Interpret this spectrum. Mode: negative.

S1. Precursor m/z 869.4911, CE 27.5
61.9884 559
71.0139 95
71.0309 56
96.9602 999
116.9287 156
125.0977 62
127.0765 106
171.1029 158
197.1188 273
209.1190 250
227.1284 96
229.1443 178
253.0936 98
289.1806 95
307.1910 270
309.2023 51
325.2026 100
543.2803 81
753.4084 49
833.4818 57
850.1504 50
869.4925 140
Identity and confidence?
Small ions: 171.1029 C9H15O3-, 127.0765 C7H11O2-, 125.0977 C8H13O-, 71.0139 C3H3O2-.

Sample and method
Source given for the study: Aconitum carmichaelii
MS platform: Q Exactive
Project: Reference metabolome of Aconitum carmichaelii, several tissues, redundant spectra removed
